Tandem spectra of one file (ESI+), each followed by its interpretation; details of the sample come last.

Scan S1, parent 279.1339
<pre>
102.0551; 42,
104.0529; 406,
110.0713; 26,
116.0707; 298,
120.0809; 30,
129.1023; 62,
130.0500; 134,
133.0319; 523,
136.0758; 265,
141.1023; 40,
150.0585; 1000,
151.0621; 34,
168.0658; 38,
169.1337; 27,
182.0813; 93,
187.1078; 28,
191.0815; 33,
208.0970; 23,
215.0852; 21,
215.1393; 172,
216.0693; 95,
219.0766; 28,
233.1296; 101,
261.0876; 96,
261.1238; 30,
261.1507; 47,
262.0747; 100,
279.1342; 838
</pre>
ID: Tentative composition C14H19N2O4+. Much of the strong signal is not assigned to this ion. Elutes at 38 s.

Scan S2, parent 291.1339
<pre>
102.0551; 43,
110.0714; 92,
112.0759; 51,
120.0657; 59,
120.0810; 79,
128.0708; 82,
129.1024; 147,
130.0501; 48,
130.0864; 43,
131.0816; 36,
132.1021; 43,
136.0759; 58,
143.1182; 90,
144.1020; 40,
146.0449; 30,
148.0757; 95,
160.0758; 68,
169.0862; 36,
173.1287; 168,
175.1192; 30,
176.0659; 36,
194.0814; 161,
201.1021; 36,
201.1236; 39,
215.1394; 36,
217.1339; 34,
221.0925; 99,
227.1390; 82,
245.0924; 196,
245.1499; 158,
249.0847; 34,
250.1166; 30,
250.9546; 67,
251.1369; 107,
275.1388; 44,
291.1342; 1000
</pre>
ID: Ion C15H19N2O4+, likely [M+H]+ of C15H18N2O4; structure open. This scan alone may not settle the call. Estimated probability 0.72. Elutes at 38 s.
Fragment ions: 291.1342 = C15H19N2O4+ precursor | 245.0924 = C13H13N2O3+ | 221.0925 = C11H13N2O3+ | 217.1339 = C13H17N2O+ | 201.1021 = C12H13N2O+ | 194.0814 = C10H12NO3+ | 169.0862 = C9H13O3+ | 160.0758 = C10H10NO+ | 148.0757 = C9H10NO+ | 146.0449 = C5H8NO4+ | 144.1020 = C7H14NO2+ | 143.1182 = C7H15N2O+ | 136.0759 = C8H10NO+ | 132.1021 = C6H14NO2+ | 131.0816 = C5H11N2O2+ | 130.0864 = C6H12NO2+ | 130.0501 = C5H8NO3+ | 129.1024 = C6H13N2O+ | 128.0708 = C6H10NO2+ | 120.0810 = C8H10N+ | 120.0657 = C4H10NO3+ | 112.0759 = C6H10NO+ | 102.0551 = C4H8NO2+
Chance of each structure for C15H18N2O4 [M+H]+: 31% 2-(butanoylamino)-3-(5-hydroxy-1H-indol-3-yl)propanoic acid, CCCC(=O)NC(Cc1c[nH]c2ccc(O)cc12)C(=O)O | 69% none of these

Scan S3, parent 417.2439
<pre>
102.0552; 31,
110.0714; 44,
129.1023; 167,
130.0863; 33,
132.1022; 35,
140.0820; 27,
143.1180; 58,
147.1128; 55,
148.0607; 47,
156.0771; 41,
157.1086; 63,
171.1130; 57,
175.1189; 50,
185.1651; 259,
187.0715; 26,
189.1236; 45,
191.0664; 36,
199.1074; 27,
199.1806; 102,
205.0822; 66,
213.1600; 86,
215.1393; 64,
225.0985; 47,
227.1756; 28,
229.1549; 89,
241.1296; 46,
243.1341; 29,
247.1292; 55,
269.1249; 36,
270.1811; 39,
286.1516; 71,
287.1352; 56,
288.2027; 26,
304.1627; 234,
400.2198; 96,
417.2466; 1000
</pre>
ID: Ion C17H33N6O6+, likely [M+H]+ of C17H32N6O6; structure open. This scan alone may not settle the call. Estimated probability 0.79. Elutes at 39 s.
Fragment ions: 417.2466 = C17H33N6O6+ precursor | 400.2198 = C17H30N5O6+ | 304.1627 = C11H22N5O5+ | 288.2027 = C12H26N5O3+ | 287.1352 = C11H19N4O5+ | 286.1516 = C11H20N5O4+ | 270.1811 = C13H24N3O3+ | 269.1249 = C11H17N4O4+ | 247.1292 = C10H19N2O5+ | 243.1341 = C11H19N2O4+ | 241.1296 = C10H17N4O3+ | 229.1549 = C11H21N2O3+ | 227.1756 = C12H23N2O2+ | 225.0985 = C9H13N4O3+ | 215.1393 = C10H19N2O3+ | 213.1600 = C11H21N2O2+ | 205.0822 = C7H13N2O5+ | 199.1806 = C11H23N2O+ | 199.1074 = C9H15N2O3+ | 191.0664 = C6H11N2O5+ | 189.1236 = C8H17N2O3+ | 187.0715 = C7H11N2O4+ | 185.1651 = C10H21N2O+ | 175.1189 = C6H15N4O2+ | 171.1130 = C8H15N2O2+ | 157.1086 = C6H13N4O+ | 156.0771 = C6H10N3O2+ | 148.0607 = C5H10NO4+ | 147.1128 = C6H15N2O2+ | 143.1180 = C7H15N2O+ | 140.0820 = C6H10N3O+ | 132.1022 = C6H14NO2+ | 130.0863 = C6H12NO2+ | 129.1023 = C6H13N2O+ | 110.0714 = C5H8N3+ | 102.0552 = C4H8NO2+

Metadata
Organism or sample type: Mycolicibacterium sp. BK556
Acquired on: Q Exactive
Preparation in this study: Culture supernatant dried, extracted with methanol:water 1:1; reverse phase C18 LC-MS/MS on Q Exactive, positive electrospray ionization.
Extract: methanol-water (1:1)
Material: culture supernatant
Medium: R2A
Method: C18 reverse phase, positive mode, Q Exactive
Strain: Mycolicibacterium sp. BK556
Data set: Populus trees 153 microbial isolates
